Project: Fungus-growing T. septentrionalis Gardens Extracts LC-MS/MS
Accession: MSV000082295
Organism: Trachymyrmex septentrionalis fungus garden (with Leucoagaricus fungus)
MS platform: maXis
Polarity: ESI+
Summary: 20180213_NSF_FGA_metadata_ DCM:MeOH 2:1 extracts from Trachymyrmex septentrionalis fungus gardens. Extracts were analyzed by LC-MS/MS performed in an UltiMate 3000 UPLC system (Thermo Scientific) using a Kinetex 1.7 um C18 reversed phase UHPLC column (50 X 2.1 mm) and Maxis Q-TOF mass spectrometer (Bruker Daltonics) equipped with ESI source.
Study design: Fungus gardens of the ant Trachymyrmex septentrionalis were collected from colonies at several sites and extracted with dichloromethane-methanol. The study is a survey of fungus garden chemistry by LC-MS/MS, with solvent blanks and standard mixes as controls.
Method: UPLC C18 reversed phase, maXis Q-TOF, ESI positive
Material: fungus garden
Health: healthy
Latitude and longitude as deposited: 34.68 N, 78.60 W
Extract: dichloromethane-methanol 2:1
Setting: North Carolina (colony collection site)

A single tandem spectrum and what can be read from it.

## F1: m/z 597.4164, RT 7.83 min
**Very strong (>70%)** 437.3413 [C30H45O2+]
**Strong (30-70%)** 438.3395
**Medium (10-30%)** 135.1158 [C10H15+], 419.3340, 439.3491, 594.3895, 595.4398, 595.5561
**Weak (<10%)** 121.1030, 133.1022 [C10H13+], 174.1403, 183.1195, 421.3667 [C27H49O3+], 558.0308
ID: Tentative composition C37H57O6+. (p = 0.58)
